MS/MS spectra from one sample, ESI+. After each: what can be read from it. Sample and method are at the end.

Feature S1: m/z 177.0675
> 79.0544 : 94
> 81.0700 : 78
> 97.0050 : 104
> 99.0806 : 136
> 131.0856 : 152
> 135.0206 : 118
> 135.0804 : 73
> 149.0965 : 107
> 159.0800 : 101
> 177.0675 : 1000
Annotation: Ion formula C7H14O3P+; adduct and structure open. May be an in-source fragment. RT = 2.1 min

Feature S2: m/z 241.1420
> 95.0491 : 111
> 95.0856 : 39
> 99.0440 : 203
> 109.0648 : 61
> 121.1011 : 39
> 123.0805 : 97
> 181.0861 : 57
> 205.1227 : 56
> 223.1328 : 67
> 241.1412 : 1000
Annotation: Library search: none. Formula: undetermined. Fragments with one fitting formula: 123.0805 C8H11O+, 121.1011 C9H13+, 109.0648 C7H9O+, 99.0440 C5H7O2+, 95.0856 C7H11+, 95.0491 C6H7O+. RT = 2.2 min

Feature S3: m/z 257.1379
> 105.0699 : 200 C8H9+ loss of C5H12O5
> 133.0648 : 583 C9H9O+ loss of C4H12O4
> 137.0598 : 1000 C8H9O2+ loss of C5H12O3
> 163.0751 : 71 C10H11O2+ loss of C3H10O3
> 165.0911 : 245 C10H13O2+ loss of C3H8O3
> 175.0753 : 47 C11H11O2+ loss of C2H10O3
> 213.0662 : 62
> 221.1169 : 33
> 239.1259 : 83
> 257.1350 : 94
Annotation: [M+H]+ of C13H20O5; best candidate, uncertain: 2-[4-(3-Hydroxypropyl)-2-methoxyphenoxy]-1,3-propanediol, COc1cc(CCCO)ccc1OC(CO)CO. Likely class: Phenol ethers. RT = 2.2 min.
Structure candidates for C13H20O5 [M+H]+, most likely first: 2-[4-(3-Hydroxypropyl)-2-methoxyphenoxy]-1,3-propanediol, COc1cc(CCCO)ccc1OC(CO)CO: 65% | none of these: 35%

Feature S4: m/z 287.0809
> 79.0544 : 29
> 81.0701 : 90 C6H9+
> 97.0050 : 151 CH6O3P+ loss of C8H15O3P
> 99.0805 : 99 C6H11O+ loss of C3H10O5P2
> 111.0206 : 47 C2H8O3P+ loss of C7H13O3P
> 135.0206 : 72 C4H8O3P+ loss of C5H13O3P
> 177.0676 : 1000 C7H14O3P+ (*CC1(CC)COP(C)(=O)OC1)
> 287.0808 : 261 C9H21O6P2+ precursor
Annotation: Likely CCC1(COP(C)(=O)OC)COP(C)(=O)OC1 (C9H20O6P2, [M+H]+). Likely class: Organooxygen compounds. RT = 2.3 min.
Structure candidates for C9H20O6P2 [M+H]+, most likely first: CCC1(COP(C)(=O)OC)COP(C)(=O)OC1: 78% | none of these: 22%

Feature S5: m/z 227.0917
> 95.0492 : 36
> 123.0442 : 89 C7H7O2+ loss of C4H8O3
> 140.0468 : 438 C7H8O3+•
> 155.0704 : 606 C8H11O3+ loss of C3H4O2
> 167.0705 : 27
> 167.1066 : 27
> 171.0653 : 38
> 181.0497 : 1000 C9H9O4+ loss of C2H6O
> 209.0810 : 213 C11H13O4+ loss of H2O
> 227.0917 : 151 C11H15O5+ precursor
Annotation: [M+H]+ of C11H14O5; a weak lead is COc1cc(C(=O)CCO)cc(OC)c1O or something close to it. Likely class: Organooxygen compounds. RT = 2.3 min.
Structure candidates for C11H14O5 [M+H]+, most likely first: COc1cc(C(=O)CCO)cc(OC)c1O: 40% | none of these: 60%

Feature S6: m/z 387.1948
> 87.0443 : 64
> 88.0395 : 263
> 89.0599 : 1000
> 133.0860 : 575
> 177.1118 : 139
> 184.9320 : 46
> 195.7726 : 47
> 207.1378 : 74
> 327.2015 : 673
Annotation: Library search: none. Formula: undetermined. Fragments with one fitting formula: 133.0860 C6H13O3+, 89.0599 C4H9O2+, 88.0395 C3H6NO2+, 87.0443 C4H7O2+. RT = 2.4 min

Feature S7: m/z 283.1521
> 89.0600 : 22 C4H9O2+ loss of C9H15NaO3
> 95.0489 : 6
> 99.0443 : 10 C5H7O2+ loss of C8H17NaO3
> 133.0861 : 5
> 205.1217 : 7
> 207.1005 : 6
> 247.1328 : 9
> 265.1413 : 245 C13H22NaO4+ loss of H2O
> 283.1514 : 1000 C13H24NaO5+ precursor
Annotation: Likely formula C13H24O5 ([M+Na]+, ion C13H24NaO5+). RT = 2.4 min

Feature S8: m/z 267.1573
> 99.0441 : 21 C5H7O2+ loss of C8H17NaO2
> 109.0648 : 21 C7H9O+ loss of C6H15NaO3
> 125.0596 : 17 C7H9O2+ loss of C6H15NaO2
> 191.1063 : 24
> 207.0990 : 29 C10H16NaO3+ loss of C3H8O
> 209.1156 : 160 C10H18NaO3+ loss of C3H6O
> 225.0919 : 33
> 249.1117 : 24
> 249.1480 : 23
> 267.1567 : 1000 C13H24NaO4+ precursor
Annotation: Ion formula C13H24NaO4+; adduct and structure open. A better scan would help confirm this. RT = 2.4 min.
Structure candidates for C13H24O4 [M+Na]+, most likely first: 6-(1-hydroxybutyl)-2,2,6-trimethyloxane-3-carboxylic acid, CCCC(O)C1(C)CCC(C(=O)O)C(C)(C)O1: 23% | CC(C)C(O)C1(C)CCC(C(=O)O)C(C)(C)O1: 8% | COC(=O)C1CCC(C)(C(C)(C)O)OC1(C)C: 3% | none of these: 66%

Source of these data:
Source given for the study: Homo sapiens
Instrument: Q Exactive
Extract: ethanol
Material: surface swab
Setting: house
Title: Homechem LCMS data
Repository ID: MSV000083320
